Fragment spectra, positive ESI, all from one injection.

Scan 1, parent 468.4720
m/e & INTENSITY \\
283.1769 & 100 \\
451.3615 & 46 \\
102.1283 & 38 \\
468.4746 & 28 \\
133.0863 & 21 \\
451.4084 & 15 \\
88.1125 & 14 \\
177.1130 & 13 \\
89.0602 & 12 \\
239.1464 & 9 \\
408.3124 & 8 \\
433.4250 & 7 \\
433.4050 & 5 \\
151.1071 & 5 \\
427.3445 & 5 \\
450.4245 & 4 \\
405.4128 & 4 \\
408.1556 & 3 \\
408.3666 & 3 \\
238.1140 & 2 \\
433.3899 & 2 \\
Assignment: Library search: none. No confident formula. Small ions: 151.1071 C5H15N2O3+, 102.1283 C6H16N+, 89.0602 C4H9O2+, 88.1125 C5H14N+. tR 4.9 min.

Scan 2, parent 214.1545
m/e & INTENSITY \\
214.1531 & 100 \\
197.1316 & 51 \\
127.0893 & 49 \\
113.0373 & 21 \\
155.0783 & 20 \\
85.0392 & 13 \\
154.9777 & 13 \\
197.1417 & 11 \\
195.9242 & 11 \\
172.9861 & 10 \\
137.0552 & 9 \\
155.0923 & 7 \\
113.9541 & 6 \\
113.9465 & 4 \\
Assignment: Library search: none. No confident formula. Small ions: 155.0923 C6H11N4O+, 85.0392 C3H5N2O+. tR 4.9 min.

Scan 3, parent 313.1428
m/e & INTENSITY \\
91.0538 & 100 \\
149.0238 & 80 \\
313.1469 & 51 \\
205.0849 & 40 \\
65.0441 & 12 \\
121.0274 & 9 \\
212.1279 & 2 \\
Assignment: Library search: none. Tentative formulas, best first: C19H21O4+ (score 0.89, explains 85%). If right, neutral C19H20O4, [M+H]+. Under C19H21O4+: assigned ions: 205.0849 C12H13O3+, 149.0238 C8H5O3+, 121.0274 C7H5O2+, 91.0538 C7H7+. tR 4.9 min.

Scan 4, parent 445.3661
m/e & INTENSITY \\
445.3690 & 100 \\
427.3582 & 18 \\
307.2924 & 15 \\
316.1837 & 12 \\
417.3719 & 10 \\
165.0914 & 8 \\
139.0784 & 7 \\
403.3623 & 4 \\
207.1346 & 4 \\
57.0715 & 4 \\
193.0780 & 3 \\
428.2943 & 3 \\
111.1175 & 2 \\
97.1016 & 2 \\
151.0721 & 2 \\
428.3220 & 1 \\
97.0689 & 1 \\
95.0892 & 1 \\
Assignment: Tentative composition C29H49O3+. tR 4.9 min.

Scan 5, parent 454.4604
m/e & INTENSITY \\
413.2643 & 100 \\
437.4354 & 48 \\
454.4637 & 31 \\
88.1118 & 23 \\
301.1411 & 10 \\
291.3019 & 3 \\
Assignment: Tentative composition C29H60NO2+. tR 4.9 min.

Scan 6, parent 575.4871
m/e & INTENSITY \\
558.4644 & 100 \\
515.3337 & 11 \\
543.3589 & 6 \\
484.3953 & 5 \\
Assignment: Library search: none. Tentative formulas, best first: C34H63N4O3+ (score 0.64, explains 52%). Mass differences fit NH3 to 558.4644. tR 5.0 min.

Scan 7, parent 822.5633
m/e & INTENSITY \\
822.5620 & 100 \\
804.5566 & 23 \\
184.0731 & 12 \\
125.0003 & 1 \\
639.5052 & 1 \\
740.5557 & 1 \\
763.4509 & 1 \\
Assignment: Probably PC 38:6;O, C46H80NO9P, as [M+H]+. (p = 0.82). tR 5.0 min.
Annotated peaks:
- 125.0003 C2H6O4P+
- 184.0731 C5H15NO4P+
- 804.5566 C46H79NO8P+ (loss of H2O)
- 822.5620 C46H81NO9P+ precursor

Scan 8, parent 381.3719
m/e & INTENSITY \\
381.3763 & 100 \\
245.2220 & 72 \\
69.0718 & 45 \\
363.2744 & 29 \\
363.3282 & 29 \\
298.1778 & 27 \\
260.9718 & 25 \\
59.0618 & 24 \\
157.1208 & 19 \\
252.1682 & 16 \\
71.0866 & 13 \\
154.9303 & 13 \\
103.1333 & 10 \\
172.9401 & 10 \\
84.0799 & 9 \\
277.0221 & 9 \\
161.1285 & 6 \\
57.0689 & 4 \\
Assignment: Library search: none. No confident formula. Small ions: 84.0799 C5H10N+, 71.0866 C5H11+, 57.0689 C4H9+. tR 5.0 min.

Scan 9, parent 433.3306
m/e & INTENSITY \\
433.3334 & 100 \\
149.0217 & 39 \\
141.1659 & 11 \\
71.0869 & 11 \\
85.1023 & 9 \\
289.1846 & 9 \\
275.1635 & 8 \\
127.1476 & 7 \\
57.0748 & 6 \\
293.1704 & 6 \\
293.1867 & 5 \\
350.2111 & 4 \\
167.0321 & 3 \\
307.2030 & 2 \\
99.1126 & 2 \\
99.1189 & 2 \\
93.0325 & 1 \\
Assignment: Ion formula C27H45O4+; adduct and structure open. A better scan would help confirm this. tR 5.0 min.

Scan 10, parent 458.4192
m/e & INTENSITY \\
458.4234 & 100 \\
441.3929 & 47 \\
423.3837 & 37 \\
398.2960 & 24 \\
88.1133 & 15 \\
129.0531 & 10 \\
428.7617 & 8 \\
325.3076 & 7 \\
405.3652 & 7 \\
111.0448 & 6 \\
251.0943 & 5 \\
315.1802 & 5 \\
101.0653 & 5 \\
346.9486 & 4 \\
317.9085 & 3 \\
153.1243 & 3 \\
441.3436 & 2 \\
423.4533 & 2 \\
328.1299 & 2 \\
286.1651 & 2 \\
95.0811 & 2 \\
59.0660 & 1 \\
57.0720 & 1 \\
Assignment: Tentative composition C27H56NO4+. A better scan would help confirm this. (p = 0.69). tR 5.1 min.
Annotated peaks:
- 88.1133 C5H14N+
- 111.0448 C6H7O2+
- 423.3837 C27H51O3+ (loss of H2O + NH3)
- 441.3929 C27H53O4+ (loss of NH3)
- 458.4234 C27H56NO4+ precursor

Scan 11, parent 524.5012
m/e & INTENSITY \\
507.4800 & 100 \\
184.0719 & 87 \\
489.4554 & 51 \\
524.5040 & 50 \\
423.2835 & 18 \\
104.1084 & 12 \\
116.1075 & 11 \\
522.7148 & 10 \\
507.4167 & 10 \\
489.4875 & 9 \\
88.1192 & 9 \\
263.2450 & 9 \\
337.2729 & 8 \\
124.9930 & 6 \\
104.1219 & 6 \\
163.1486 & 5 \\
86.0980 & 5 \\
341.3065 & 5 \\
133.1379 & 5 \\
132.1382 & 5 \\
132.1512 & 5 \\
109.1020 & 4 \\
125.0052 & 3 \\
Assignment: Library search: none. No confident formula. Small ions: 163.1486 C12H19+, 116.1075 C6H14NO+. tR 5.2 min.

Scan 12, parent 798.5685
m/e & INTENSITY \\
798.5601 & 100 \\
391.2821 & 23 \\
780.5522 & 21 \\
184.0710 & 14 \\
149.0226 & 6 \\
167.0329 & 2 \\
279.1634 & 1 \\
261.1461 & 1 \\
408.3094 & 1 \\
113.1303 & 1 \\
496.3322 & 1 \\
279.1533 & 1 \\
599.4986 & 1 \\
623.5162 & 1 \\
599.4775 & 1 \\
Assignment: Tentative composition C44H81NO9P+. A better scan would help confirm this. (p = 0.72). tR 5.2 min.
Annotated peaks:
- 149.0226 C8H5O3+
- 167.0329 C8H7O4+
- 391.2821 C24H39O4+
- 408.3094 C24H42NO4+
- 780.5522 C44H79NO8P+ (loss of H2O)
- 798.5601 C44H81NO9P+ precursor

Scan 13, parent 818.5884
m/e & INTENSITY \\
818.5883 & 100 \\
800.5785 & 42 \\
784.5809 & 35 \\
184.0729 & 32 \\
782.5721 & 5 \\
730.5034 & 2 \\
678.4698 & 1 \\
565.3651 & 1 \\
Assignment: Tentatively the lipid PC 36:2;O2 (C44H84NO10P, [M+H]+). (p = 0.56). tR 5.2 min.
Annotated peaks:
- 184.0729 C5H15NO4P+
- 730.5034 C39H73NO9P+ (loss of C5H12O)
- 782.5721 C44H81NO8P+ (loss of 2 H2O)
- 800.5785 C44H83NO9P+ (loss of H2O)
- 818.5883 C44H85NO10P+ precursor

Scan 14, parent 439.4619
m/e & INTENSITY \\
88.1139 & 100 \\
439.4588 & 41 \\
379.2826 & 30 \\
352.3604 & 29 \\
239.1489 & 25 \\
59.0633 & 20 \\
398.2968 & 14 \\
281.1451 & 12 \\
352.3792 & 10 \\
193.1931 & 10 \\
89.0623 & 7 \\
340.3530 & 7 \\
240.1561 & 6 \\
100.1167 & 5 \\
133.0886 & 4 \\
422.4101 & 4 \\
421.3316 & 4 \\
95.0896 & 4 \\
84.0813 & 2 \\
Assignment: Ion formula C28H59N2O+; adduct and structure open. A better scan would help confirm this. tR 5.2 min.

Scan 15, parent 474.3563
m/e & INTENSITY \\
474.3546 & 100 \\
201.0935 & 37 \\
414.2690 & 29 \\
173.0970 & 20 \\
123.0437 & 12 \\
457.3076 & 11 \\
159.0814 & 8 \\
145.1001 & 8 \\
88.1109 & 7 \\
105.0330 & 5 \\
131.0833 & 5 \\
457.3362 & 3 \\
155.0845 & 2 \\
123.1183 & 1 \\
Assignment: Tentative composition C29H48NO4+. This ion alone may not settle the call. tR 5.2 min.

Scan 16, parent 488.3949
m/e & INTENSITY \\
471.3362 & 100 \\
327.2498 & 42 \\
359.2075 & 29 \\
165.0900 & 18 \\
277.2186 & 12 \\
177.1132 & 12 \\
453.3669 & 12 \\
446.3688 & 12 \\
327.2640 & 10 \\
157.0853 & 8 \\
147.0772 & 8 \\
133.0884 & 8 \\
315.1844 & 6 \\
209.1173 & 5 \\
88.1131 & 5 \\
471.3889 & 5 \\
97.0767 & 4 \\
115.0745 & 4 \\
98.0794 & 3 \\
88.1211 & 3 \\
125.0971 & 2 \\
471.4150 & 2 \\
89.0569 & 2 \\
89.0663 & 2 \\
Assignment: Ion formula C27H54NO6+; adduct and structure open. tR 5.2 min.

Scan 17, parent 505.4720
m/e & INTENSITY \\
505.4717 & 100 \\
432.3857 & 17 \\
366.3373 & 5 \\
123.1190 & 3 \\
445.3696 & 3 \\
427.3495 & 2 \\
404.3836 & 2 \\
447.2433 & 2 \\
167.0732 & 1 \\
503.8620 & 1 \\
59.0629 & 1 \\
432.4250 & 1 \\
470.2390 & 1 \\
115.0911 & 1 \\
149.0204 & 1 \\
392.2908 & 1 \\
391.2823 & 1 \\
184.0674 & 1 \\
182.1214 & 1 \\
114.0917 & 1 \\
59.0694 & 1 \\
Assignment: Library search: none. Tentative formulas, best first: C32H61N2O2+ (score 0.09, explains 32%). tR 5.2 min.

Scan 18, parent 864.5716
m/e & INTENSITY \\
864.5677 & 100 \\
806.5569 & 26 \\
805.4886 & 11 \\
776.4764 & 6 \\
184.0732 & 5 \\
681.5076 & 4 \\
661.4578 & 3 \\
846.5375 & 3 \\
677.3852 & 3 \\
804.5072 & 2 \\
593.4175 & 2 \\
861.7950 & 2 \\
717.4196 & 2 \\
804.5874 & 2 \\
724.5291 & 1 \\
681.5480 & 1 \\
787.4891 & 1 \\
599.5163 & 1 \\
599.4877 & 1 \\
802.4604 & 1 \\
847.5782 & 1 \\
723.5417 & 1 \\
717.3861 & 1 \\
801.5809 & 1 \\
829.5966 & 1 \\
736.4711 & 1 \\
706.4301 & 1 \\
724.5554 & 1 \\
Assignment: Tentative composition C46H84NNaO10P+. tR 5.3 min.

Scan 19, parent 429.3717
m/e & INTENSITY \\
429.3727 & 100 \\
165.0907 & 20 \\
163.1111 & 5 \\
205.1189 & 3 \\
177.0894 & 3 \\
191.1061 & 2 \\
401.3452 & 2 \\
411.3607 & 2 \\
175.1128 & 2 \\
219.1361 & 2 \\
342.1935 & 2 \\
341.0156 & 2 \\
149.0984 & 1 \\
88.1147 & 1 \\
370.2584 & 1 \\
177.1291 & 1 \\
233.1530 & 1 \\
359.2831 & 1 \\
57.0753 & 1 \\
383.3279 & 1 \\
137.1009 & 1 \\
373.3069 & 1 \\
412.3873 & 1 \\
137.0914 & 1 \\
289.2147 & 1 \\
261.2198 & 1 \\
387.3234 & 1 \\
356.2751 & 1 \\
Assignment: Ion formula C29H49O2+; adduct and structure open. Class: Prenol lipids. A better scan would help confirm this. (p = 0.97). tR 5.3 min.
Ranked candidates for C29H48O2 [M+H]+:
- Cc1c(C)c2c(c(C)c1O)C=CC(C)(CCCC(C)CCCC(C)CCCC(C)C)O2 (0.24)
- C=C(C)C(CCC(C)CCCC(C)C)CCC1(C)CCc2c(C)c(O)c(C)c(C)c2O1 (0.04)
- something else (0.72)
Annotated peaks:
- 163.1111 C11H15O+
- 165.0907 C10H13O2+
- 175.1128 C12H15O+
- 191.1061 C12H15O2+
- 233.1530 C15H21O2+ (loss of C14H28)
- 411.3607 C29H47O+ (loss of H2O)
- 429.3727 C29H49O2+ precursor

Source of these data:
Sample origin: Mus musculus
Study design: Lipidomics of plasma, kidney, sciatic nerve and retina from control (db/m) and diabetic (db/db) mice. The study compares diabetic with control animals within each tissue to look at microvascular complications.
Sample: genotype: db/db; health: diabetic; enos background: +/+; material: plasma
Title: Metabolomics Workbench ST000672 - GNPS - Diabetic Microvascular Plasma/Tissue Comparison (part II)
